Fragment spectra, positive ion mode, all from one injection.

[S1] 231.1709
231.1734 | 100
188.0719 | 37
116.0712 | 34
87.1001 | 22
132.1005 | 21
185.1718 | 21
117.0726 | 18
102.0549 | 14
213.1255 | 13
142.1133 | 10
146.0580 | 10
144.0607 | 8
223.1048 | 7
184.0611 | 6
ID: Fragments with one fitting formula: 116.0712 C5H10NO2+, 102.0549 C4H8NO2+. It comes off at 110 s.

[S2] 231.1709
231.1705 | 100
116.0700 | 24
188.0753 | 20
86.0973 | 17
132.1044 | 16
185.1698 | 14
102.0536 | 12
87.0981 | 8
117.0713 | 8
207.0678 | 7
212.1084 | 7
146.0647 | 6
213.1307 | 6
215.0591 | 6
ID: Tentative composition C11H23N2O3+. It comes off at 112 s.

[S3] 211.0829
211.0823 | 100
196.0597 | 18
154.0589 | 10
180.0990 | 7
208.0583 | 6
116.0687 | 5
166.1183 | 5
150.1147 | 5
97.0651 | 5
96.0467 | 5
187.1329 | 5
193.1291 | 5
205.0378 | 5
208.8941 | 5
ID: Tentatively 1,3,7-trimethyluric acid, Cn1c(=O)c2c(nc(O)n2C)n(C)c1=O (C8H10N4O3, [M+H]+). It comes off at 113 s.

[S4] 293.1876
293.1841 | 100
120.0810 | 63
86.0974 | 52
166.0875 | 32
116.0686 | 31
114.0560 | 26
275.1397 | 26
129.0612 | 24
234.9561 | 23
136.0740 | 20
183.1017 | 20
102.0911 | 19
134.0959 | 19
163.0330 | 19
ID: Fragments with one fitting formula: 120.0810 C8H10N+. Commonly read as 120.0810 (phenylalanine immonium), though other structures fit. It comes off at 115 s.

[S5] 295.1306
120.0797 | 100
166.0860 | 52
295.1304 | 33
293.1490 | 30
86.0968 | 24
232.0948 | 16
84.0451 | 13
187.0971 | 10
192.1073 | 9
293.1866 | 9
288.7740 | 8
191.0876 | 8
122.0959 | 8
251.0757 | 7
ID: Tentatively Glutamylphenylalanine, NC(CCC(=O)NC(Cc1ccccc1)C(=O)O)C(=O)O (C14H18N2O5, [M+H]+). Likely class: Carboxylic acids and derivatives. A better scan would help confirm this. It comes off at 116 s.
Structure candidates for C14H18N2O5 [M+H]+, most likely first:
  Glutamylphenylalanine, NC(CCC(=O)NC(Cc1ccccc1)C(=O)O)C(=O)O (53%)
  CC(=O)NC(CO)C(=O)NC(Cc1ccccc1)C(=O)O (3%)
  something else (44%)
Annotated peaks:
  295.1304 C14H19N2O5+ precursor
  187.0971 C9H15O4+ loss of C5H4N2O
  166.0860 C9H12NO2+ loss of C5H7NO3
  122.0959 C8H12N+ loss of C6H7NO5
  120.0797 C8H10N+ loss of C6H9NO5
  86.0968 C5H12N+
  84.0451 C4H6NO+

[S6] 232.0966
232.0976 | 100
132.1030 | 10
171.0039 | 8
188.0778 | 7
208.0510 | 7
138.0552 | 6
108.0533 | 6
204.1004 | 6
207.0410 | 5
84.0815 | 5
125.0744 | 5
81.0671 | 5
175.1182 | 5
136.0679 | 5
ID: Tentative composition C13H14NO3+. A better scan would help confirm this. It comes off at 116 s.

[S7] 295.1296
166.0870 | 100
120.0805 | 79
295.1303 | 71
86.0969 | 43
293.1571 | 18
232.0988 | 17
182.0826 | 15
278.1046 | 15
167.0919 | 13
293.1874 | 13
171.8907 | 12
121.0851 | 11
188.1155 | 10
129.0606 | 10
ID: Tentatively Glutamylphenylalanine, NC(CCC(=O)NC(Cc1ccccc1)C(=O)O)C(=O)O (C14H18N2O5, [M+H]+). Likely class: Carboxylic acids and derivatives. It comes off at 118 s.
Structure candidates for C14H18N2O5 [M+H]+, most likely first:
  Glutamylphenylalanine, NC(CCC(=O)NC(Cc1ccccc1)C(=O)O)C(=O)O (58%)
  CC(=O)NC(CO)C(=O)NC(Cc1ccccc1)C(=O)O (3%)
  something else (39%)
Annotated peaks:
  295.1303 C14H19N2O5+ precursor
  182.0826 C12H10N2+•
  166.0870 C9H12NO2+ loss of C5H7NO3
  120.0805 C8H10N+ loss of C6H9NO5
  86.0969 C5H12N+

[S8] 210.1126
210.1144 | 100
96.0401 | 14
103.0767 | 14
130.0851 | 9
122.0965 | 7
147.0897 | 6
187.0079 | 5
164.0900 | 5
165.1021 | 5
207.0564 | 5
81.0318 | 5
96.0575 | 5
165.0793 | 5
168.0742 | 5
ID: Fragments with one fitting formula: 122.0965 C8H12N+. It comes off at 118 s.

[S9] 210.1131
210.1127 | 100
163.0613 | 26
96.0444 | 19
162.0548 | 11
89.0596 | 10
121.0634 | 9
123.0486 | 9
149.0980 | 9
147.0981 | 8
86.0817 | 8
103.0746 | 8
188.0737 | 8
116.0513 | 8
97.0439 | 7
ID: Tentative composition C11H16NO3+. It comes off at 120 s.

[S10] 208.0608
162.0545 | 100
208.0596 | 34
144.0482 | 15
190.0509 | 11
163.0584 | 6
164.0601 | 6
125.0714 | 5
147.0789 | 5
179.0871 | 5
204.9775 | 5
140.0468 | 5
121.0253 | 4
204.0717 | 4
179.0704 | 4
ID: C10H10NO4+; most likely C10H9NO4 as [M+H]+. No structure assigned. A better scan would help confirm this. It comes off at 122 s.
Structure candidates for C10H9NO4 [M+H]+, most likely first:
  2-(6-hydroxy-2-oxo-1,3-dihydroindol-3-yl)acetic acid, O=C(O)CC1C(=O)Nc2cc(O)ccc21 (7%)
  2-(7-hydroxy-2-oxo-1,3-dihydroindol-3-yl)acetic acid, O=C(O)CC1C(=O)Nc2c(O)cccc21 (6%)
  2-(5-hydroxy-2-oxo-1,3-dihydroindol-3-yl)acetic acid, O=C(O)CC1C(=O)Nc2ccc(O)cc21 (in silico) (4%)
  something else (83%)
Annotated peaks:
  208.0596 C10H10NO4+ precursor
  162.0545 C9H8NO2+ loss of CH2O2

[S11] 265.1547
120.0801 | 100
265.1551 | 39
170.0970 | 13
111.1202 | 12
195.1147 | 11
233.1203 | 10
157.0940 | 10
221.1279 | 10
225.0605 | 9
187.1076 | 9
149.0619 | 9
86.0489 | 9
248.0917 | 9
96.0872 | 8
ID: C14H21N2O3+; most likely C14H20N2O3 as [M+H]+. No structure assigned. It comes off at 125 s.
Structure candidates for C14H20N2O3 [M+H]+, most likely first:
  Phenylalanylvaline, CC(C)C(NC(=O)C(N)Cc1ccccc1)C(=O)O (22%)
  something else (78%)
Annotated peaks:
  265.1551 C14H21N2O3+ precursor
  221.1279 C12H17N2O2+ loss of C2H4O
  187.1076 C8H15N2O3+ loss of C6H6
  170.0970 C12H12N+ loss of C2H9NO3
  120.0801 C8H10N+ loss of C6H11NO3

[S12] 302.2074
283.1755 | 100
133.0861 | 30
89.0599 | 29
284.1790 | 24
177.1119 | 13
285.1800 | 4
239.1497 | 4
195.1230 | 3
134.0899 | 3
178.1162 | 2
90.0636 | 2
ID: Likely magnesium adduct ion: MgC16H31O2Na+. It comes off at 127 s.

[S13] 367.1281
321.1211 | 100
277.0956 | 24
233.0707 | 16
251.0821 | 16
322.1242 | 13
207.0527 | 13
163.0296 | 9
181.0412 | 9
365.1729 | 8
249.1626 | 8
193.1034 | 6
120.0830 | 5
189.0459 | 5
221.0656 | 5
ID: C18H18F3N2O3+; most likely C18H17F3N2O3 as [M+H]+. No structure assigned. A better scan would help confirm this. It comes off at 127 s.
Structure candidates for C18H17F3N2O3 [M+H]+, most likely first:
  Ridogrel, O=C(O)CCCCON=C(c1cccnc1)c1cccc(C(F)(F)F)c1 (25%)
  something else (75%)
Annotated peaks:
  321.1211 C17H16F3N2O+ loss of CH2O2
  277.0956 C15H12F3N2+ loss of C3H6O3

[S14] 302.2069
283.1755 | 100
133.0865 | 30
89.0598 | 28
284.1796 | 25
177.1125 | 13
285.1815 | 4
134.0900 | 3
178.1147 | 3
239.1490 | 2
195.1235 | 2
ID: Likely magnesium adduct ion: MgC16H31O2Na+. It comes off at 127 s.

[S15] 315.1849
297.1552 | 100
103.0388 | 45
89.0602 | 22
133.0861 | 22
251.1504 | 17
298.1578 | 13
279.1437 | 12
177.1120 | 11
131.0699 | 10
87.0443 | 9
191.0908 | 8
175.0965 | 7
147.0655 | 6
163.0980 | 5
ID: Likely magnesium adduct ion: MgC15H31O3S+. It comes off at 128 s.

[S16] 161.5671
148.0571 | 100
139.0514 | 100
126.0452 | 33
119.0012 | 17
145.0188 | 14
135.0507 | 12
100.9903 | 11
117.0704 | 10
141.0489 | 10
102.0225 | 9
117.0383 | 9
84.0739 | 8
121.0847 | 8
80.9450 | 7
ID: No annotation. It comes off at 128 s.

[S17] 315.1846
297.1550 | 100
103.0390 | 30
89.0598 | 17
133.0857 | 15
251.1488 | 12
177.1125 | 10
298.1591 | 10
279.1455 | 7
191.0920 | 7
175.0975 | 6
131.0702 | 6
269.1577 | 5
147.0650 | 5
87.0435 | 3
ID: Likely magnesium adduct ion: MgC15H31O3S+. It comes off at 129 s.

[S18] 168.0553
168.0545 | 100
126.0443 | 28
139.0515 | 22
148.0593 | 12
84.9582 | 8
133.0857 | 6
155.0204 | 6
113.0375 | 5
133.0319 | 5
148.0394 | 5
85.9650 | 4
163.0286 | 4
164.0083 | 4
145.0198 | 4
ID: Mass differences fit C2H2O to 126.0443. Fragments with one fitting formula: 113.0375 C9H5+. It comes off at 129 s.

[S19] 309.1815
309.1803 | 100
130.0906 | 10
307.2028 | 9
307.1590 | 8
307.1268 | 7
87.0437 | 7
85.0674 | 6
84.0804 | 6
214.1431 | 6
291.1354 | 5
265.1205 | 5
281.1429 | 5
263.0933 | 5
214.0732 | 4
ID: Fragments with one fitting formula: 87.0437 C4H7O2+, 84.0804 C5H10N+. Commonly read as 84.0804 (lysine or pipecolate immonium), though other structures fit. It comes off at 131 s.

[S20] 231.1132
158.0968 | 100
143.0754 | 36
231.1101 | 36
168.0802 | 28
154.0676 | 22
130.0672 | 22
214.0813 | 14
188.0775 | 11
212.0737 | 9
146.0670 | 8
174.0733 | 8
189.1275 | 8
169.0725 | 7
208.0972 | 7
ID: C13H15N2O2+; most likely C13H14N2O2 as [M+H]+. No structure assigned. It comes off at 131 s.
Structure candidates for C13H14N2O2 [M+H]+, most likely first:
  Tetrahydroharman-3-carboxylic acid, CC1NC(C(=O)O)Cc2c1[nH]c1ccccc21 (22%)
  something else (78%)
Annotated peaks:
  231.1101 C13H15N2O2+ precursor
  168.0802 C12H10N+ loss of CH5NO2
  158.0968 C11H12N+ loss of C2H3NO2

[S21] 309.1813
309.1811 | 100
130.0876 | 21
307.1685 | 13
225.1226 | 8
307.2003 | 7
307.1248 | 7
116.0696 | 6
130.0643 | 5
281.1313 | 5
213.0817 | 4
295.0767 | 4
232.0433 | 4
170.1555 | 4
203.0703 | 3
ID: Tentative composition C16H25N2O4+. This spectrum alone may not be enough to confirm it. It comes off at 132 s.

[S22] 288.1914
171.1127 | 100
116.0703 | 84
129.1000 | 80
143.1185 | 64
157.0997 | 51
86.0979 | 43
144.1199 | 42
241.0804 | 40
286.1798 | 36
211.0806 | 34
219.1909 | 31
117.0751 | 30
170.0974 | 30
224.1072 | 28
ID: Tentative composition C13H26N3O4+. A better scan would help confirm this. It comes off at 134 s.

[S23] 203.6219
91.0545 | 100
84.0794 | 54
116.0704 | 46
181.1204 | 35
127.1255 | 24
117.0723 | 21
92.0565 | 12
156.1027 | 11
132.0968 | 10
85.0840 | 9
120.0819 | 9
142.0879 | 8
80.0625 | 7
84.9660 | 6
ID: Unknown. It comes off at 135 s.

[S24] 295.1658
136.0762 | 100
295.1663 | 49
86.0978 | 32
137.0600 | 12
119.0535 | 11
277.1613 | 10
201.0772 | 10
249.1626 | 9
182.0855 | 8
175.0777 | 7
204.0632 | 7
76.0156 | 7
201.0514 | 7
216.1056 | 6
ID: [M+H]+ of C15H22N2O4; a weak lead is H-Tyr-Ile-OH, CCC(C)C(NC(=O)C(N)Cc1ccc(O)cc1)C(=O)O or something close to it. Likely class: Carboxylic acids and derivatives. It comes off at 135 s.
Annotated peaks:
  295.1663 C15H23N2O4+ precursor
  201.0772 C12H11NO2+•
  137.0600 C8H9O2+ loss of C7H14N2O2
  136.0762 C8H10NO+ loss of C7H13NO3

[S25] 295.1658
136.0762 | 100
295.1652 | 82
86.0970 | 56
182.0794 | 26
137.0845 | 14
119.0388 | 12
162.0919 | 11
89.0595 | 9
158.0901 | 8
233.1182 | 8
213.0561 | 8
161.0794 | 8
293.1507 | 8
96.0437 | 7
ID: [M+H]+ of C15H22N2O4; a weak lead is H-Leu-Tyr-OH, CC(C)CC(N)C(=O)NC(Cc1ccc(O)cc1)C(=O)O or something close to it. Likely class: Carboxylic acids and derivatives. It comes off at 136 s.
Structure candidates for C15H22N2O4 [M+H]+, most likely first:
  H-Leu-Tyr-OH, CC(C)CC(N)C(=O)NC(Cc1ccc(O)cc1)C(=O)O (22%)
  Ile-Tyr, CCC(C)C(N)C(=O)NC(Cc1ccc(O)cc1)C(=O)O (4%)
  something else (74%)
Annotated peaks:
  295.1652 C15H23N2O4+ precursor
  233.1182 C14H17O3+ loss of CH6N2O
  162.0919 C10H12NO+ loss of C5H11NO3
  136.0762 C8H10NO+ loss of C7H13NO3
  96.0437 C5H6NO+ loss of C10H17NO3
  86.0970 C5H12N+

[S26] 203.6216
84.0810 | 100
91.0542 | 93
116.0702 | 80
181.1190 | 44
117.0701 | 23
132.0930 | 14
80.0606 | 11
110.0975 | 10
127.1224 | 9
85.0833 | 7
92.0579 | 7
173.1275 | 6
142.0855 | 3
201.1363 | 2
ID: Unassigned. It comes off at 137 s.

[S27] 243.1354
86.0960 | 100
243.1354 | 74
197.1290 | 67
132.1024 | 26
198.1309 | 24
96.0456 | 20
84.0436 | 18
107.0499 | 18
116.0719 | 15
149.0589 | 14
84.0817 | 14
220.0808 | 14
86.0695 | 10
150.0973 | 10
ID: Mass differences fit CH2O2 to 197.1290. Fragments with one fitting formula: 132.1024 C6H14NO2+, 86.0960 C5H12N+. Commonly read as 86.0960 (leucine or isoleucine immonium), though other structures fit. It comes off at 137 s.

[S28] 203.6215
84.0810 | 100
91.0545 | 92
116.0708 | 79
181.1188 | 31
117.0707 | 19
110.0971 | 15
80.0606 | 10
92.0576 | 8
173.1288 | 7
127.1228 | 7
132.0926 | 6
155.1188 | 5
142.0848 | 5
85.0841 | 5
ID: No confident match or formula. It comes off at 138 s.

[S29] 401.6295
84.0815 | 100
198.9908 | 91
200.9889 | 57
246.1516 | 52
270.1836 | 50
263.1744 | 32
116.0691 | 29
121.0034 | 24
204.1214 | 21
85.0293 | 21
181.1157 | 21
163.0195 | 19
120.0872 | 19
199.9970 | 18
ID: Fragments with one fitting formula: 84.0815 C5H10N+. Commonly read as 84.0815 (lysine or pipecolate immonium), though other structures fit. It comes off at 143 s.

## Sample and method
Sample origin: Homo sapiens
Mass spectrometer: maXis impact HD
Preparation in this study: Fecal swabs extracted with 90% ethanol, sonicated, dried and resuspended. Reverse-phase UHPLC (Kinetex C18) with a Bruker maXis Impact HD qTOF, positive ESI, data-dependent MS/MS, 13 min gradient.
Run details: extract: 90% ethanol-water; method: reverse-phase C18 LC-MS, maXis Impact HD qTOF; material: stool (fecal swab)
Title: American Gut Phase 1 - Metabolomics
